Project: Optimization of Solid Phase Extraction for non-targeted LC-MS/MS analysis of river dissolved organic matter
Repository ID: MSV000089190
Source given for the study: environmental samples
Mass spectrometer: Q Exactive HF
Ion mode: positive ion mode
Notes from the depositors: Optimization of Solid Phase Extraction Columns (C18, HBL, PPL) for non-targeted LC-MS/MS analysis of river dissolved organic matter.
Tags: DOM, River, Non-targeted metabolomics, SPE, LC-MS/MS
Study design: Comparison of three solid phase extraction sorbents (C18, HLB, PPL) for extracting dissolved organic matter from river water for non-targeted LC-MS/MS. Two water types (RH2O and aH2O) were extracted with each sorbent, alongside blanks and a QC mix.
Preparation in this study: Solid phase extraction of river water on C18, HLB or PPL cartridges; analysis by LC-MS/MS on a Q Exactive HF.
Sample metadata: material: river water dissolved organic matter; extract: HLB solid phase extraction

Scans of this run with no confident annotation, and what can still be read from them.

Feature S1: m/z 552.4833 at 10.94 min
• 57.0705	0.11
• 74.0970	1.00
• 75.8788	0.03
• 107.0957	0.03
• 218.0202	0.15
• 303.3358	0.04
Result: Small ions: 74.0970 C4H12N+, 57.0705 C4H9+.

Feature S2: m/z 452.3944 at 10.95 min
• 57.0706	0.34 <C4H9+>
• 69.0704	0.03
• 71.0861	0.30 <C5H11+>
• 73.0654	0.04 <C4H9O+>
• 74.0971	0.04
• 83.0861	0.03
• 85.1018	0.19 <C6H13+>
• 89.0602	1.00
• 97.1016	0.03
• 99.1173	0.03
• 133.0860	0.34
• 151.0965	0.03
• 177.1118	0.08
• 239.1477	0.07
• 435.3659	0.02
Result: Tentatively CCCCCCCCCCCCCCOCCOCCOCCOCCOCCO or a related isomer (C24H50O6, [M+NH4]+).
Candidates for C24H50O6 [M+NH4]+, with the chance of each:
  0.55 CCCCCCCCCCCCCCOCCOCCOCCOCCOCCO
  0.45 not listed

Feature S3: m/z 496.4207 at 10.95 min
• 57.0706	0.33 <C4H9+>
• 57.9818	0.02
• 71.0861	0.30 <C5H11+>
• 73.0653	0.05 <C4H9O+>
• 74.0970	0.08
• 85.1017	0.19 <C6H13+>
• 87.0443	0.03
• 89.0602	1.00
• 97.1018	0.05 <C7H13+>
• 99.1170	0.04
• 111.1166	0.03
• 113.1319	0.03
• 133.0859	0.39
• 177.1122	0.06
• 179.2144	0.02
• 217.9720	0.14
• 283.1759	0.03
• 303.3120	0.03
Result: Tentatively 3,6,9,12,15,18-Hexaoxadotriacontan-1-ol, CCCCCCCCCCCCCCOCCOCCOCCOCCOCCOCCO or a related isomer (C26H54O7, [M+NH4]+). Class: Organooxygen compounds.
Candidates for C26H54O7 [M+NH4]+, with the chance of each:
  0.57 3,6,9,12,15,18-Hexaoxadotriacontan-1-ol, CCCCCCCCCCCCCCOCCOCCOCCOCCOCCOCCO
  0.43 not listed

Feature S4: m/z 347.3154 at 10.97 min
• 57.0706	0.38 <C4H9+>
• 71.0862	0.33 <C5H11+>
• 85.1018	0.20 <C6H13+>
• 89.0602	1.00
• 107.0704	0.03
• 133.0861	0.10
• 151.0965	0.12 <C6H15O4+>
Result: [M+H]+ of C20H42O4; probably 2-[2-(2-tetradecoxyethoxy)ethoxy]ethanol, CCCCCCCCCCCCCCOCCOCCOCCO or a near isomer. Class: Organooxygen compounds.
Candidates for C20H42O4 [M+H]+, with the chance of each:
  0.71 2-[2-(2-tetradecoxyethoxy)ethoxy]ethanol, CCCCCCCCCCCCCCOCCOCCOCCO
  0.29 not listed

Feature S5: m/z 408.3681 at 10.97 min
• 57.0706	0.30 <C4H9+>
• 71.0861	0.24 <C5H11+>
• 74.0969	0.12
• 78.9837	0.05
• 85.1014	0.11 <C6H13+>
• 89.0603	1.00
• 107.0706	0.06 <C4H11O3+>
• 125.0973	0.05
• 133.0857	0.30
• 195.1223	0.16 <C8H19O5+>
• 205.0332	0.06
• 213.9062	0.07
• 303.3214	0.07
Result: Tentatively 2-[2-[2-(2-tetradecoxyethoxy)ethoxy]ethoxy]ethanol, CCCCCCCCCCCCCCOCCOCCOCCOCCO or a related isomer (C22H46O5, [M+NH4]+). Class: Organooxygen compounds.
Candidates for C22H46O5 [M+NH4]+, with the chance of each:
  0.66 2-[2-[2-(2-tetradecoxyethoxy)ethoxy]ethoxy]ethanol, CCCCCCCCCCCCCCOCCOCCOCCOCCO
  0.34 not listed

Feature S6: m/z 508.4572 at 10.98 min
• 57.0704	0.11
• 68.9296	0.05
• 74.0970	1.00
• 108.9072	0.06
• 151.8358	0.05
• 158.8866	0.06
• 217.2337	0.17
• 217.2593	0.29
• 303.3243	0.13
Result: Small ions: 74.0970 C4H12N+, 57.0704 C4H9+.

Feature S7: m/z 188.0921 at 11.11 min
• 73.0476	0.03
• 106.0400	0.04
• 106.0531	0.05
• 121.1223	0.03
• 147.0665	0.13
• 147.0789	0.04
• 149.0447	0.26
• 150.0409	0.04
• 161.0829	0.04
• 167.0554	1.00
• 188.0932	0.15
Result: Reads as siloxane background ion.

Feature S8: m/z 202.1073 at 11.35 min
• 73.0290	1.00 <C3H5O2+>
• 79.0294	0.04
• 84.0810	0.04
• 93.0451	0.04
• 120.0559	0.07
• 130.0863	0.48 <C6H12NO2+ (loss of C3H4O2)>
• 134.0716	0.03
• 161.0821	0.41
• 179.0929	0.03
• 202.1075	0.54 <C9H16NO4+ precursor>
Result: Ion formula C9H16NO4+; adduct and structure open. Class: Carboxylic acids and derivatives. A better scan would help confirm this.

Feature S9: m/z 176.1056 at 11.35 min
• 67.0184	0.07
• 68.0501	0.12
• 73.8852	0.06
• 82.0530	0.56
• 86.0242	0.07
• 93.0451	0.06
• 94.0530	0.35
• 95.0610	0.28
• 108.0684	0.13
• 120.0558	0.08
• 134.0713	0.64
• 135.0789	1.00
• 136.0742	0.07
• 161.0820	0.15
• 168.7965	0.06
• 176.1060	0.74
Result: Small ions: 161.0820 C8H9N4+, 134.0713 C7H8N3+, 120.0558 C6H6N3+, 68.0501 C4H6N+, 67.0184 C4H3O+.

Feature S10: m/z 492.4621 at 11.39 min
• 57.0706	0.11 <C4H9+>
• 74.0970	1.00 <C4H12N+>
• 102.8840	0.04
• 181.2354	0.04
• 218.1543	0.19
• 303.3373	0.05
• 443.3354	0.05
• 475.5210	0.04
Result: Best ion formula, uncertain: C28H62NO5+. This ion alone may not settle the call.

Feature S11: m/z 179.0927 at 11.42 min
• 56.0138	0.37 <C2H2NO+>
• 68.0501	0.07 <C4H6N+>
• 95.0607	0.29 <C5H7N2+ (loss of C3H4N2O)>
• 96.0558	0.03
• 97.0398	0.21 <C4H5N2O+ (loss of C4H6N2)>
• 97.0764	0.06 <C5H9N2+ (loss of C3H2N2O)>
• 98.9325	0.03
• 110.0713	0.05 <C5H8N3+ (loss of C3H3NO)>
• 120.0562	0.04
• 124.0869	0.03
• 137.0822	1.00 <C6H9N4+ (loss of C2H2O)>
• 138.1027	0.03
• 161.0718	0.05
• 179.0927	0.21 <C8H11N4O+ precursor>
Result: C8H11N4O+; most likely C8H10N4O as [M+H]+. No structure assigned. Class: Azoles.
Candidates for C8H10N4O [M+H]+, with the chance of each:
  0.11 5-methyl-3-[(4-methylpyrazol-1-yl)methyl]-1,2,4-oxadiazole, Cc1cnn(Cc2noc(C)n2)c1
  0.05 5-methyl-3-[(5-methylpyrazol-1-yl)methyl]-1,2,4-oxadiazole, Cc1nc(Cn2nccc2C)no1
  0.04 5-methyl-3-[(3-methylpyrazol-1-yl)methyl]-1,2,4-oxadiazole, Cc1ccn(Cc2noc(C)n2)n1
  0.80 not listed

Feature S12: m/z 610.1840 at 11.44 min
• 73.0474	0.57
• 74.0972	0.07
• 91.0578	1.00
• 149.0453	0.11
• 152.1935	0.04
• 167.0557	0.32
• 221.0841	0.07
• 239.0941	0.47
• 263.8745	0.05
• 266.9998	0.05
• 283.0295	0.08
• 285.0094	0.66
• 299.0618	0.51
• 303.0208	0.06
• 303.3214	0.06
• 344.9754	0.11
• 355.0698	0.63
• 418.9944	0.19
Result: Reads as siloxane background ion.

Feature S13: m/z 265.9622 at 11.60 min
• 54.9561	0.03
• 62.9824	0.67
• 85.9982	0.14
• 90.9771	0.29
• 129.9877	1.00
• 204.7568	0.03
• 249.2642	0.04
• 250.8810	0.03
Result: Reads as inorganic or metal-containing ion.

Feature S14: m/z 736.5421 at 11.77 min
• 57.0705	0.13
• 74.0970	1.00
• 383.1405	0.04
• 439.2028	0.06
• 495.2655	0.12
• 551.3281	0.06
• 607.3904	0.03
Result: Small ions: 74.0970 C4H12N+. Tentative formulas, best first: C48H70N3O3+ 0.09.

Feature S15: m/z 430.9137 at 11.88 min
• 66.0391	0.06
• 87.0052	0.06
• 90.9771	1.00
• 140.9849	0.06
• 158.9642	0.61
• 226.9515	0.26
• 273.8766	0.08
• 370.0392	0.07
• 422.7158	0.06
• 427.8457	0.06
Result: Likely salt cluster ion: C6H6O12Na7+.

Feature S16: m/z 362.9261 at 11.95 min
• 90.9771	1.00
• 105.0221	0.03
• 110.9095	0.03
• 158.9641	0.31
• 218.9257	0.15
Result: Reads as inorganic or metal-containing ion.

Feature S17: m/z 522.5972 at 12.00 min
• 57.0706	0.16 <C4H9+>
• 58.0343	0.02
• 58.0650	0.04 <C3H8N+>
• 71.0862	0.09 <C5H11+>
• 85.1017	0.05 <C6H13+>
• 120.1206	0.02
• 200.1012	0.02
• 225.1991	0.02
• 256.7484	0.02
• 303.3169	0.03
• 317.1503	0.02
• 369.2974	0.03
• 433.7226	0.02
• 522.5975	1.00 <C36H76N+ precursor>
Result: Ion formula C36H76N+; adduct and structure open. Class: Organonitrogen compounds. A better scan would help confirm this.
Candidates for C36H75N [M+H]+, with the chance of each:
  0.15 N,N-dimethyltetratriacontan-1-amine, CCCCCCCCCCCCCCCCCCCCCCCCCCCCCCCCCCN(C)C
  0.06 N-methylpentatriacontan-1-amine, CCCCCCCCCCCCCCCCCCCCCCCCCCCCCCCCCCCNC
  0.05 N,N-Didodecyl-1-dodecanamine, CCCCCCCCCCCCN(CCCCCCCCCCCC)CCCCCCCCCCCC
  0.05 hexatriacontan-1-amine, CCCCCCCCCCCCCCCCCCCCCCCCCCCCCCCCCCCCN
  0.69 not listed

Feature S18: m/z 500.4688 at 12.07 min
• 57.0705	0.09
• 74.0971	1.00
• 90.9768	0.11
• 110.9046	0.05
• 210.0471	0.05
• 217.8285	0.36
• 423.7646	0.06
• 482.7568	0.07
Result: Small ions: 74.0971 C4H12N+, 57.0705 C4H9+.

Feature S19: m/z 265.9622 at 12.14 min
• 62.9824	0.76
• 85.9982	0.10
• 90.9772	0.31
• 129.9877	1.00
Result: Reads as inorganic or metal-containing ion.

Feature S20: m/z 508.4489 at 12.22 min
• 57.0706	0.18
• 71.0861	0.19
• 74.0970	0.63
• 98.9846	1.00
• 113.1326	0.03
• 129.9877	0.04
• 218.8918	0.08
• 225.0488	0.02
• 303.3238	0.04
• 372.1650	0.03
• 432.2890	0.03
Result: Tentative formulas, best first: C28H63NO4P+ 0.79. If C28H63NO4P+: fragments: 98.9846 H4O4P+, 74.0970 C4H12N+, 71.0861 C5H11+, 57.0706 C4H9+.

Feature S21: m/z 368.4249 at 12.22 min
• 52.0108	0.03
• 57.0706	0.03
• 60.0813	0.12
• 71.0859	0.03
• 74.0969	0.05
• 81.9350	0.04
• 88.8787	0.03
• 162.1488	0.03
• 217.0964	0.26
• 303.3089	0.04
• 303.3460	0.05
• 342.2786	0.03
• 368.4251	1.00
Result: Ion formula C25H54N+; adduct and structure open. A better scan would help confirm this.

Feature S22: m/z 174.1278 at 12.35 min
• 67.9862	0.03
• 73.0288	0.08
• 82.0444	0.03
• 84.0811	0.03 <C5H10N+ (loss of C7H6)>
• 102.0916	0.10
• 107.0118	0.03
• 118.0654	0.05 <C8H8N+ (loss of C4H8)>
• 132.0809	0.23 <C9H10N+ (loss of C3H6)>
• 144.0813	0.04 <C10H10N+ (loss of C2H6)>
• 145.0885	0.04 <C10H11N+•>
• 159.1046	0.08 <C11H13N+•>
• 174.1277	1.00 <C12H16N+ precursor>
Result: Likely 2,2,4-Trimethyl-1,2-dihydroquinoline, CC1=CC(C)(C)Nc2ccccc21 (C12H15N, [M+H]+).
Candidates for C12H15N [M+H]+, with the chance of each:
  0.75 2,2,4-Trimethyl-1,2-dihydroquinoline, CC1=CC(C)(C)Nc2ccccc21
  0.25 not listed

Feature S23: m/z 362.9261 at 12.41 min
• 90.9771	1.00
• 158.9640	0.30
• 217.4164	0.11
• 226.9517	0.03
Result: Likely salt cluster ion: C5H5O10Na6+.

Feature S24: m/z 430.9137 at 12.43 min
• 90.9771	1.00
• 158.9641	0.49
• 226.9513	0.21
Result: Likely salt cluster ion: C6H6O12Na7+.

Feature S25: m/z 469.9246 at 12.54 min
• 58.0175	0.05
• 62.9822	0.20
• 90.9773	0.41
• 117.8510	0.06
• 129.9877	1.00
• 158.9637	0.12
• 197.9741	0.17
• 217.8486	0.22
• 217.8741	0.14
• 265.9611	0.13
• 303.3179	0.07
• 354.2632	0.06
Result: Reads as inorganic or metal-containing ion.
